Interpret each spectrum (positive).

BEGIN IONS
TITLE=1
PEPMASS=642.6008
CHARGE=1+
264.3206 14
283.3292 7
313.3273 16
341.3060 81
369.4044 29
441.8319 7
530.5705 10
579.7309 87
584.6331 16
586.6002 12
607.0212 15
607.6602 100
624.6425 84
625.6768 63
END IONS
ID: Best ion formula, uncertain: C39H80NO5+. RT = 3912 s

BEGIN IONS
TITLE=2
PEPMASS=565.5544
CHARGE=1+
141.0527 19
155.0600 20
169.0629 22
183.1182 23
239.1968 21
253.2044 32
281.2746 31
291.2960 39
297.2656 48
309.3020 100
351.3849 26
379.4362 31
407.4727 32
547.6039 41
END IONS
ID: Best ion formula, uncertain: C37H73O3+. This ion alone may not settle the call. Much of the strong signal is not assigned to this ion. RT = 3914 s

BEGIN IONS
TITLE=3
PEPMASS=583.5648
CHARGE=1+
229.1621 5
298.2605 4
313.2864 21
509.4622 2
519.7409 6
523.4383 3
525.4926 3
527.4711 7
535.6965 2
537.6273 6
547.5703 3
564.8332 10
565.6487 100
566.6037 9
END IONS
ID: Best ion formula, uncertain: C37H75O4+. This scan alone may not settle the call. RT = 3916 s

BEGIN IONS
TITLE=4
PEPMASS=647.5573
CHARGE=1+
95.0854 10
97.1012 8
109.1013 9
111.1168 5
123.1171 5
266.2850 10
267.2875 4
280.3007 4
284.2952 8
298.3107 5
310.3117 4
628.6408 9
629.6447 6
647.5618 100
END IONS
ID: Ion C39H76NaO5+, likely [M+Na]+ of C39H76O5; structure open. RT = 3916 s

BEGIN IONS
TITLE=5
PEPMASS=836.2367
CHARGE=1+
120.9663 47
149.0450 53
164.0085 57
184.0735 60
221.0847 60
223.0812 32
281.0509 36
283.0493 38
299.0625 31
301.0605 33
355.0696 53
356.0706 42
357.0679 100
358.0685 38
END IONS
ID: Fragments with one fitting formula: 149.0450 C5H9O5+. RT = 3917 s

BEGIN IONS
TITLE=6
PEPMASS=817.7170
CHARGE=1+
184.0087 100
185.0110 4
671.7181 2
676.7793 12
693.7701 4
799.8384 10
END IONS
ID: Best ion formula, uncertain: C47H98N2O6P+. This scan alone may not settle the call. RT = 3920 s

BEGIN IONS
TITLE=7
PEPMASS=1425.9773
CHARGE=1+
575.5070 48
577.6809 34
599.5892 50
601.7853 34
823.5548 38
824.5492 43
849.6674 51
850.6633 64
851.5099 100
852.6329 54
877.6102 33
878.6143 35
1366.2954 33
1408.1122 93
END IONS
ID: Best ion formula, uncertain: C77H144NaO17P2+. This scan alone may not settle the call. Much of the strong signal is not assigned to this ion. RT = 3921 s

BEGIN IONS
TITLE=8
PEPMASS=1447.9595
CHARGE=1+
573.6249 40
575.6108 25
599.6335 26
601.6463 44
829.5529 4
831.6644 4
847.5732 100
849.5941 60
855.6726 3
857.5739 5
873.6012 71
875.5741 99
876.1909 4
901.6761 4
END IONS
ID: Best ion formula, uncertain: C79H142NaO17P2+. This ion alone may not settle the call. Much of the strong signal is not assigned to this ion. RT = 3922 s

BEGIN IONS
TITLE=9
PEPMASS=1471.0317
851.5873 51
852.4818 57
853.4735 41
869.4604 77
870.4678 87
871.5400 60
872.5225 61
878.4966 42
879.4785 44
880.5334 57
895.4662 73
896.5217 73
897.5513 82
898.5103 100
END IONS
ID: Best ion formula, uncertain: C81H150NO17P2+. This scan alone may not settle the call. Much of the strong signal is not assigned to this ion. RT = 3925 s

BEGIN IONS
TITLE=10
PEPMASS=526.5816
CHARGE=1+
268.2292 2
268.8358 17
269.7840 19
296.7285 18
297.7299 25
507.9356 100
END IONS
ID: Reads as inorganic or metal-containing ion. RT = 3930 s

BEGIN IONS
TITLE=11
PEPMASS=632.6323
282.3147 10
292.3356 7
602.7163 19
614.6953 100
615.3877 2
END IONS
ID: Ion formula C42H82NO2+; adduct and structure open. This scan alone may not settle the call. Much of the strong signal is not assigned to this ion. RT = 3931 s

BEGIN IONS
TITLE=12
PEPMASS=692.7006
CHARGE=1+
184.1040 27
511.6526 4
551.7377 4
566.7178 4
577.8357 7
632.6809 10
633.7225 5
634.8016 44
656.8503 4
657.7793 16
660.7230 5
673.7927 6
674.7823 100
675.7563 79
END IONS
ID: Reads as inorganic or metal-containing ion. RT = 3932 s

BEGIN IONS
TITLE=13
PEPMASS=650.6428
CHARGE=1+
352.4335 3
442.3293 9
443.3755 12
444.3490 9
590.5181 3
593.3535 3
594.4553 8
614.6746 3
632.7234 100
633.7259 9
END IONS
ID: Best ion formula, uncertain: C42H84NO3+. RT = 3933 s

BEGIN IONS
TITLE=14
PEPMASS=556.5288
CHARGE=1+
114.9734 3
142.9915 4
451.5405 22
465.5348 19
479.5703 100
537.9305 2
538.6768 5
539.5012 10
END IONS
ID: Best ion formula, uncertain: C34H70NO4+. This scan alone may not settle the call. Much of the strong signal is not assigned to this ion. RT = 3936 s

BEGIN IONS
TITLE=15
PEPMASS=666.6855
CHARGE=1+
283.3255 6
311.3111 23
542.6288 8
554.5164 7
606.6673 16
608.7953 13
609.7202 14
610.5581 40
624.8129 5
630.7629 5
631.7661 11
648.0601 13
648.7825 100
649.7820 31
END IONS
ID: Reads as inorganic or metal-containing ion. RT = 3937 s

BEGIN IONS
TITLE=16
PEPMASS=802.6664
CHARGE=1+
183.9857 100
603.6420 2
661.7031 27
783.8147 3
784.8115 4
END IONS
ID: Best ion formula, uncertain: C46H93NO7P+. This scan alone may not settle the call. Much of the strong signal is not assigned to this ion. RT = 3941 s

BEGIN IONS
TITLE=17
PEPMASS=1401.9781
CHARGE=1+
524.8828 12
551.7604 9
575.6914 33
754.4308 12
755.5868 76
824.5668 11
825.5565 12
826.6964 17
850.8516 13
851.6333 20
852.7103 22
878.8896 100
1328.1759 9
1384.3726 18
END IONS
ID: Best ion formula, uncertain: C77H143O17P2+. This ion alone may not settle the call. Much of the strong signal is not assigned to this ion. RT = 3942 s

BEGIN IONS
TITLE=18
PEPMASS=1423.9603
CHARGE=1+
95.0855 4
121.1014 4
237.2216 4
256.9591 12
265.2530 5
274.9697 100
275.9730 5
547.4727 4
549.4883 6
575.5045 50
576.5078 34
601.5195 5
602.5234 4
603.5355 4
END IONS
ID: Tentatively the lipid CL 68:4 (C77H142O17P2, [M+Na]+). RT = 3942 s.
Assigned peaks: 274.9697: C3H10NaO9P2+; 265.2530: C18H33O+; 256.9591: C3H8NaO8P2+; 237.2216: C16H29O+; 95.0855: C7H11+

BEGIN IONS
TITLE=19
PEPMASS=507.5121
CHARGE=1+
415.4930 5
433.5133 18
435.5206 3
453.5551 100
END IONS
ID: Best ion formula, uncertain: C34H67O2+. This scan alone may not settle the call. RT = 3944 s

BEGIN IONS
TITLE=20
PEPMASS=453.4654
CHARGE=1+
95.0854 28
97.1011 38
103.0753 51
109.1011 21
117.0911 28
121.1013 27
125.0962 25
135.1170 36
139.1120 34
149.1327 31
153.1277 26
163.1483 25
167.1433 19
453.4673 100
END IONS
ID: Best ion formula, uncertain: C30H61O2+. RT = 3944 s.
Assigned peaks: 453.4673: C30H61O2+ (precursor); 167.1433: C11H19O+; 163.1483: C12H19+; 153.1277: C10H17O+; 149.1327: C11H17+; 139.1120: C9H15O+; 135.1170: C10H15+; 125.0962: C8H13O+; 121.1013: C9H13+; 117.0911: C6H13O2+; 109.1011: C8H13+; 103.0753: C5H11O2+; 97.1011: C7H13+; 95.0854: C7H11+

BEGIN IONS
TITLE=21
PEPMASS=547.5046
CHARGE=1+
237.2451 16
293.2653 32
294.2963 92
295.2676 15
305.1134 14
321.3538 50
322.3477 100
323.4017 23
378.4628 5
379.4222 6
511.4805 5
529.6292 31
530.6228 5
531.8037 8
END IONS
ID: Best ion formula, uncertain: C34H68NaO3+. This ion alone may not settle the call. RT = 3945 s

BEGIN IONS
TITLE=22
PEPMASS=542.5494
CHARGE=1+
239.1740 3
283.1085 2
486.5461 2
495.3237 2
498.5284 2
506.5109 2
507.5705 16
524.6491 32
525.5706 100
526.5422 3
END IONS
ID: Best ion formula, uncertain: C34H72NO3+. This scan alone may not settle the call. Much of the strong signal is not assigned to this ion. RT = 3945 s

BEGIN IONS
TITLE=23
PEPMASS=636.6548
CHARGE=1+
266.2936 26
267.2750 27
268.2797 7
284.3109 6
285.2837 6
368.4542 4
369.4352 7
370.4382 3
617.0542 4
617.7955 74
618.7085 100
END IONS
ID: Reads as inorganic or metal-containing ion. RT = 3948 s

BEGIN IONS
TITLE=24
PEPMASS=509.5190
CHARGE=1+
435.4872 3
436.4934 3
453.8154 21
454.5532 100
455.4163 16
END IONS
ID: Reads as inorganic or metal-containing ion. This scan alone may not settle the call. RT = 3949 s

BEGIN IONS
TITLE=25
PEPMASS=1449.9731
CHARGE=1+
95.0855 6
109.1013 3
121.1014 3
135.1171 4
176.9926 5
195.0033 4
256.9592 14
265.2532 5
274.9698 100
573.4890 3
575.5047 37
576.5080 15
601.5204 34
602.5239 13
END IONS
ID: Best ion formula, uncertain: C79H144NaO17P2+. RT = 3949 s.
Assigned peaks: 274.9698: C3H10NaO9P2+; 265.2532: C18H33O+; 256.9592: C3H8NaO8P2+; 195.0033: C3H9NaO6P+; 176.9926: C3H7NaO5P+; 95.0855: C7H11+

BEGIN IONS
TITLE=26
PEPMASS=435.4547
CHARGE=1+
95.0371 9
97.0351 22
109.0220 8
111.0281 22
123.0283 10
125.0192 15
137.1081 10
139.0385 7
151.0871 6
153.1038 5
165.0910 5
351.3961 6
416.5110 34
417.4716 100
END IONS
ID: Ion formula C30H59O+; adduct and structure open. This scan alone may not settle the call. Much of the strong signal is not assigned to this ion. RT = 3950 s

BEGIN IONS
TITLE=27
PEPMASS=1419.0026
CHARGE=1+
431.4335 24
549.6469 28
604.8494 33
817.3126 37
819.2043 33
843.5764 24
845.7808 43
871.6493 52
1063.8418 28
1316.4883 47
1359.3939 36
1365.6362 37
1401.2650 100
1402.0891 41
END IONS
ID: Best ion formula, uncertain: C77H146NO17P2+. Much of the strong signal is not assigned to this ion. RT = 3958 s

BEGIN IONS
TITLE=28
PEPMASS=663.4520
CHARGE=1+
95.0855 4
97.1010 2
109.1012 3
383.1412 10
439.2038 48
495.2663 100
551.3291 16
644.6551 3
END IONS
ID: Likely Tris(2,4-di-tert-butylphenyl)phosphate, CC(C)(C)c1ccc(OP(=O)(Oc2ccc(C(C)(C)C)cc2C(C)(C)C)Oc2ccc(C(C)(C)C)cc2C(C)(C)C)c(C(C)(C)C)c1 or a close isomer (C42H63O4P, [M+H]+). RT = 3960 s.
Assigned peaks: 551.3291: C34H48O4P+; 495.2663: C30H40O4P+; 439.2038: C26H32O4P+; 383.1412: C22H24O4P+; 95.0855: C7H11+
Possible structures for C42H63O4P [M+H]+ (probability): Tris(2,4-di-tert-butylphenyl)phosphate, CC(C)(C)c1ccc(OP(=O)(Oc2ccc(C(C)(C)C)cc2C(C)(C)C)Oc2ccc(C(C)(C)C)cc2C(C)(C)C)c(C(C)(C)C)c1 (43%); tris(3,5-ditert-butylphenyl) phosphate, CC(C)(C)c1cc(OP(=O)(Oc2cc(C(C)(C)C)cc(C(C)(C)C)c2)Oc2cc(C(C)(C)C)cc(C(C)(C)C)c2)cc(C(C)(C)C)c1 (3%); other (54%)

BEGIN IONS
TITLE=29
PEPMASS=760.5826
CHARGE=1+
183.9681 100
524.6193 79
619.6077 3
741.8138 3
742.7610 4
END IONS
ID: Best ion formula, uncertain: C42H83NO8P+. This scan alone may not settle the call. Much of the strong signal is not assigned to this ion. RT = 3963 s

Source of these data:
Organism or sample type: Homo sapiens
MS platform: LTQ Orbitrap Velos
Material: Calu-3 2B4 cells
Treatment: MERS-CoV delta4b mutant infection
Method: lipidomics, positive mode
Time: 12 hours
Dataset: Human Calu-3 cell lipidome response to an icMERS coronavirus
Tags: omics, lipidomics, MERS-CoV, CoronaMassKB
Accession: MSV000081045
